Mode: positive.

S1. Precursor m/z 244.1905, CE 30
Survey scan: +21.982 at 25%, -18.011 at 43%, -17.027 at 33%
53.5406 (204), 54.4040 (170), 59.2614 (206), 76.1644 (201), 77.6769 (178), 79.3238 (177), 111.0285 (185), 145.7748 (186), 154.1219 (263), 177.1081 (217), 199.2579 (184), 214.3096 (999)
Tentative composition C13H26NO3+. Some main peaks are unassigned, so the spectrum may be mixed. Retention 28.6 min.

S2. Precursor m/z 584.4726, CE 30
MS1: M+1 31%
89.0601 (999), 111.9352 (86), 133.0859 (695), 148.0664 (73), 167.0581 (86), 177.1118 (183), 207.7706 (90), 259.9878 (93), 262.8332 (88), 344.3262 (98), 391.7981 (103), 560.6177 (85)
[M+NH4]+ of C30H62O9; a weak lead is CCCCCCCCCCCCCCOCCOCCOCCOCCOCCOCCOCCOCCO or something close to it. Class: Organooxygen compounds. (p = 0.52). Retention 28.6 min.
Fragment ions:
  177.1118 C8H17O4+
  133.0859 C6H13O3+
  89.0601 C4H9O2+
Candidates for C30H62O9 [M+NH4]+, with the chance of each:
  CCCCCCCCCCCCCCOCCOCCOCCOCCOCCOCCOCCOCCO: 0.34
  none of these: 0.66

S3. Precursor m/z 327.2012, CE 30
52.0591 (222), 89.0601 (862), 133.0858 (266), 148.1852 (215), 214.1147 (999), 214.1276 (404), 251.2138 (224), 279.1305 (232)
Tentative composition C14H31O8+. Some main peaks are unassigned, so the spectrum may be mixed. The spectrum may be mixed. Retention 28.6 min.

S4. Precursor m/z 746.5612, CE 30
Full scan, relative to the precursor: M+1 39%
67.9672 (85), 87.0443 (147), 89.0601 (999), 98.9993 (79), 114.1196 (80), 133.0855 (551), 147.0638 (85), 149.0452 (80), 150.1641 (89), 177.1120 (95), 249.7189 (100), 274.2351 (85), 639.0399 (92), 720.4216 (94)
Tentative composition C37H80NO13+. This spectrum alone may not be enough to confirm it. (p = 0.72). Retention 28.6 min.
Fragment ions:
  177.1120 C8H17O4+
  149.0452 C5H9O5+
  133.0855 C6H13O3+
  89.0601 C4H9O2+
  87.0443 C4H7O2+
Candidates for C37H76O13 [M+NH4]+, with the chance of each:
  CCCCCCCCCCCCCOCCOCCOCCOCCOCCOCCOCCOCCOCCOCCOCCOCCO: 0.20
  none of these: 0.80

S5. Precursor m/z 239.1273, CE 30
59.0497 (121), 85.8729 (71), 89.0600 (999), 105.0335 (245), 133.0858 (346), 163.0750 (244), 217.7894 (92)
Ion C13H19O4+, likely [M+H]+ of C13H18O4; structure open. Class: Benzene and substituted derivatives. A better scan would help confirm this. (p = 0.91) The spectrum may be mixed. Retention 28.7 min.
Fragment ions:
  163.0750 C10H11O2+ (loss of C3H8O2)
  133.0858 C6H13O3+
  105.0335 C7H5O+
  89.0600 C4H9O2+
  59.0497 C3H7O+

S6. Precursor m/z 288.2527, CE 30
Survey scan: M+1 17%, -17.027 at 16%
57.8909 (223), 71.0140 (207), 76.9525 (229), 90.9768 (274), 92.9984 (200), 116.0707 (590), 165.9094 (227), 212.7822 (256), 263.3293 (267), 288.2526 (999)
Tentative composition C16H34NO3+. Retention 28.7 min.

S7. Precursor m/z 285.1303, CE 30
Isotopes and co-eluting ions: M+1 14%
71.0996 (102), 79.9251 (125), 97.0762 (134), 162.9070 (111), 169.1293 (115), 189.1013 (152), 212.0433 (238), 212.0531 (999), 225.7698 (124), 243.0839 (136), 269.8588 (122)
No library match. Formula: undetermined. Mass differences fit C3H6 to 243.0839. Retention 28.7 min.

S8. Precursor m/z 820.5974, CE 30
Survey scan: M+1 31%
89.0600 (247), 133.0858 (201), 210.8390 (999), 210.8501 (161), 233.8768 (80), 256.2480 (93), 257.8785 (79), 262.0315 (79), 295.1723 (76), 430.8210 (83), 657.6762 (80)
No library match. Formula: undetermined. Fragments with one fitting formula: 133.0858 C6H13O3+, 89.0600 C4H9O2+. Retention 28.7 min.

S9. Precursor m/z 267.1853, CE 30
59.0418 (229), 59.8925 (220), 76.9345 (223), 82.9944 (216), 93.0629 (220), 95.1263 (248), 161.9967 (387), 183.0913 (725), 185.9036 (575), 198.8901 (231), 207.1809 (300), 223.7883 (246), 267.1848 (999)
Tentative composition C18H23N2+. A better scan would help confirm this. Some main peaks are unassigned, so the spectrum may be mixed. The spectrum may be mixed. Retention 28.7 min.

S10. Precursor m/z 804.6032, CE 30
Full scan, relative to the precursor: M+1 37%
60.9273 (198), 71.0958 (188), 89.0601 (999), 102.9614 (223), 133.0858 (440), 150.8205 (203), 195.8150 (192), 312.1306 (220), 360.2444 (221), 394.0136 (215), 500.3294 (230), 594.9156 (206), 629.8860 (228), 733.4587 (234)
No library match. Formula: undetermined. Fragments with one fitting formula: 133.0858 C6H13O3+, 89.0601 C4H9O2+. Retention 28.7 min.

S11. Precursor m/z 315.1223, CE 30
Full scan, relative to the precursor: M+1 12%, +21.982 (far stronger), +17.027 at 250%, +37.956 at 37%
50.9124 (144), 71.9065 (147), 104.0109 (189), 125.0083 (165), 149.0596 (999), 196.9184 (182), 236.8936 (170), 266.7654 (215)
Tentative composition C18H19O5+. (p = 0.59). Retention 28.7 min.
Fragment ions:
  149.0596 C9H9O2+
Candidates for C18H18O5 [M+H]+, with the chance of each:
  Diethylene glycol dibenzoate, O=C(OCCOCCOC(=O)c1ccccc1)c1ccccc1: 0.10
  none of these: 0.90

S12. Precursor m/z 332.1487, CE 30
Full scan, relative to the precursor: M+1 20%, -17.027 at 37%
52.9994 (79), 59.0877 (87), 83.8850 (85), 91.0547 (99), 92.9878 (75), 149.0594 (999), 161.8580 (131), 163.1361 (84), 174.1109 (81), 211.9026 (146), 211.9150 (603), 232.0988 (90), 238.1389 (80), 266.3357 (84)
Tentative composition C18H22NO5+. (p = 0.68). Retention 28.7 min.
Fragment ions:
  149.0594 C9H9O2+
  91.0547 C7H7+

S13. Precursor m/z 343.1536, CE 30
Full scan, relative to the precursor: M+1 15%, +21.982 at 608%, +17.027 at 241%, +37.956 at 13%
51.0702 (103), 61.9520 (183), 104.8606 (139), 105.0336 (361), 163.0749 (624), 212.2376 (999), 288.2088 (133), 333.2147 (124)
Tentative composition C20H23O5+. Some main peaks are unassigned, so the spectrum may be mixed. Retention 28.7 min.

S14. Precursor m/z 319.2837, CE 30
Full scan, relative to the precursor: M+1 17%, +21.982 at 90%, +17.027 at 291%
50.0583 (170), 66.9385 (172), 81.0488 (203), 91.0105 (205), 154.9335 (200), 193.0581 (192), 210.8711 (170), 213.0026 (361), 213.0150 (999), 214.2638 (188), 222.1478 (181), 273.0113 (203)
Tentative composition C18H39O4+. A better scan would help confirm this. Some main peaks are unassigned, so the spectrum may be mixed. Retention 28.7 min.

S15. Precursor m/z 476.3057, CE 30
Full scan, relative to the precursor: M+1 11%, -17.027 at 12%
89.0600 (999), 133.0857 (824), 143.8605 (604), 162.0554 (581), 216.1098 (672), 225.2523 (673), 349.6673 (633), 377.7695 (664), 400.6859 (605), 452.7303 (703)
Tentative composition C20H46NO11+. Some main peaks are unassigned, so the spectrum may be mixed. Retention 28.7 min.

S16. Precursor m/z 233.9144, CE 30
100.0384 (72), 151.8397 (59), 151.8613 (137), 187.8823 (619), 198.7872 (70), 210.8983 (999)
Reads as inorganic or metal-containing ion. (p = 0.80) The spectrum may be mixed. Retention 28.7 min.

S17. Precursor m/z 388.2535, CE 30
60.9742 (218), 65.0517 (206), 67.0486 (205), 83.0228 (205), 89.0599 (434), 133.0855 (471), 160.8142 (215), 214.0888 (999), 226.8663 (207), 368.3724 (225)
Tentative composition C16H38NO9+. Some main peaks are unassigned, so the spectrum may be mixed. The spectrum may be mixed. Retention 28.7 min.

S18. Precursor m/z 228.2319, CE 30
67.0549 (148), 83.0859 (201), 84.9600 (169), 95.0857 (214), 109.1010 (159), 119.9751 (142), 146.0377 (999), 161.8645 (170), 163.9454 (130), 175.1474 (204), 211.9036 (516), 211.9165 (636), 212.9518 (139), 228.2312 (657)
Tentative composition C14H30NO+. This spectrum alone may not be enough to confirm it. Some main peaks are unassigned, so the spectrum may be mixed. The spectrum may be mixed. Retention 28.7 min.

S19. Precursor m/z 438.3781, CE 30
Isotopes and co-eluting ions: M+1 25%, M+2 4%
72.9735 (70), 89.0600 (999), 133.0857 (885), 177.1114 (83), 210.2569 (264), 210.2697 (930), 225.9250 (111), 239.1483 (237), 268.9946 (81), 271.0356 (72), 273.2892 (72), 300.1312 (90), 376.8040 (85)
Tentative composition C23H52NO6+. Class: Organooxygen compounds. (p = 0.69). Retention 28.7 min.
Fragment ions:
  239.1483 C10H23O6+
Candidates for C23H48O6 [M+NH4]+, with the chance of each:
  2-[2-[2-[2-(2-tridecoxyethoxy)ethoxy]ethoxy]ethoxy]ethanol, CCCCCCCCCCCCCOCCOCCOCCOCCOCCO: 0.11
  none of these: 0.89

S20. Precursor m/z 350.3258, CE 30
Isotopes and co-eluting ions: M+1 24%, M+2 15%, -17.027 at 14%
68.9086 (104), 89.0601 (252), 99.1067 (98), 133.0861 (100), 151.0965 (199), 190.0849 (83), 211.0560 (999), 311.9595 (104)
Tentative composition C19H44NO4+. This spectrum alone may not be enough to confirm it. Some main peaks are unassigned, so the spectrum may be mixed. Retention 28.8 min.

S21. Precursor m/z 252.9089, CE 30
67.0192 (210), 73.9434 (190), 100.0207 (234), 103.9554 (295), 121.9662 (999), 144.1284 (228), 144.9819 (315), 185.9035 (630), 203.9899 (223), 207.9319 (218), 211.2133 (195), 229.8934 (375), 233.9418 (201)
Reads as inorganic or metal-containing ion. (p = 0.65). Retention 28.8 min.

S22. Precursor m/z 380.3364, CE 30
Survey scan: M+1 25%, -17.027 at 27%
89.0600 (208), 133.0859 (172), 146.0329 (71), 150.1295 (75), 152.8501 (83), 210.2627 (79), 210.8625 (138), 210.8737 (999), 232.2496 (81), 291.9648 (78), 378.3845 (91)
Tentative composition C20H46NO5+. A better scan would help confirm this. Some main peaks are unassigned, so the spectrum may be mixed. Retention 28.8 min.

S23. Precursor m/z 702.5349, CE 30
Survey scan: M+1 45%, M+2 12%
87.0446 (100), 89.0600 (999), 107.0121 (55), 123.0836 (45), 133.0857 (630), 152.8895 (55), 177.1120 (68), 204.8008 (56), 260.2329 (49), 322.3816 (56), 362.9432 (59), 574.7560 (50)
Tentative composition C35H76NO12+. (p = 0.58). Retention 28.8 min.
Fragment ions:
  177.1120 C8H17O4+
  133.0857 C6H13O3+
  89.0600 C4H9O2+
  87.0446 C4H7O2+
Candidates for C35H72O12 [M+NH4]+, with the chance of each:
  CCCCCCCCCCCCCOCCOCCOCCOCCOCCOCCOCCOCCOCCOCCOCCO: 0.23
  none of these: 0.77

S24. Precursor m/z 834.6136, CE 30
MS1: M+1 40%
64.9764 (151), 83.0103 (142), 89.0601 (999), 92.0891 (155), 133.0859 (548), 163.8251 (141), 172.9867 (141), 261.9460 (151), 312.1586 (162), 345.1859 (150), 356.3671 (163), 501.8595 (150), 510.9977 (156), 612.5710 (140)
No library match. Formula: undetermined. Fragments with one fitting formula: 133.0859 C6H13O3+, 89.0601 C4H9O2+. Retention 28.8 min.

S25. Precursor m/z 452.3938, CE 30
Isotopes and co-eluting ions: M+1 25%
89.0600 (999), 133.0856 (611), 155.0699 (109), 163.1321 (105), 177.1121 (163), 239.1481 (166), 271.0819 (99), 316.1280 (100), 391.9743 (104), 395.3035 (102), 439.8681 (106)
[M+NH4]+ of C24H50O6; a weak lead is CCCCCCCCCCCCCCOCCOCCOCCOCCOCCO or something close to it. Class: Organooxygen compounds. (p = 0.52). Retention 28.8 min.
Fragment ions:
  163.1321 C8H19O3+
  155.0699 C8H11O3+
Candidates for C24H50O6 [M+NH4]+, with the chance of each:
  CCCCCCCCCCCCCCOCCOCCOCCOCCOCCO: 0.42
  none of these: 0.58

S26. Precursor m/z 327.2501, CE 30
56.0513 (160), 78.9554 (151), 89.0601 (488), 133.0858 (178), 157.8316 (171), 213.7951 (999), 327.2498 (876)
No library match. Formula: undetermined. Fragments with one fitting formula: 133.0858 C6H13O3+, 89.0601 C4H9O2+. The spectrum may be mixed. Retention 28.8 min.

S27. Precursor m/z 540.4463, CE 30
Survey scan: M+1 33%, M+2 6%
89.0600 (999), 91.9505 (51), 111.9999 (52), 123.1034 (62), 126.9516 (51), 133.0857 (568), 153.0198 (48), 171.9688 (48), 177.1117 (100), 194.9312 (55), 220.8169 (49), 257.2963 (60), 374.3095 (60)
[M+NH4]+ of C28H58O8; a weak lead is CCCCCCCCCCCCCCOCCOCCOCCOCCOCCOCCOCCO or something close to it. Class: Organooxygen compounds. (p = 0.52). Retention 28.8 min.
Candidates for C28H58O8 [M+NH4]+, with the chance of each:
  CCCCCCCCCCCCCCOCCOCCOCCOCCOCCOCCOCCO: 0.34
  none of these: 0.66

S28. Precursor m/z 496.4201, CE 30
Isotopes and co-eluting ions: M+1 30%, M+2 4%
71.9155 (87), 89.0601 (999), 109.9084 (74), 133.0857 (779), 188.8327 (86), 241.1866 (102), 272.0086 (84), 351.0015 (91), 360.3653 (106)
Tentative composition C26H58NO7+. (p = 0.57). Retention 28.8 min.
Candidates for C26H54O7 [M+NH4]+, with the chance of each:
  3,6,9,12,15,18-Hexaoxadotriacontan-1-ol, CCCCCCCCCCCCCCOCCOCCOCCOCCOCCOCCO: 0.16
  none of these: 0.84

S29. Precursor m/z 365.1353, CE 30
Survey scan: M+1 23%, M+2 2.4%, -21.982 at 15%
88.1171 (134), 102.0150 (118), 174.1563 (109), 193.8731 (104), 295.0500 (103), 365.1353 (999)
Composition C20H22NaO5+; not identified further. This ion alone may not settle the call. Retention 28.8 min.

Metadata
Mass spectrometer: Thermo Q Exactive HF-X Orbitrap
Study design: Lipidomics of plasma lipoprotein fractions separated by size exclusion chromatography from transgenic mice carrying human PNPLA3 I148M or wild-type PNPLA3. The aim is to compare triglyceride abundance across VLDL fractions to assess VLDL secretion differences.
Method: reversed phase C30, polarity switching
Run type: pooled QC
This injection: sample source: Plasma VLDL Fraction; chromatography: Reversed phase; Thermo Accucore C30 (150 x 2.1 mm, 2.6 µm); sec fraction: QC Pool
Title: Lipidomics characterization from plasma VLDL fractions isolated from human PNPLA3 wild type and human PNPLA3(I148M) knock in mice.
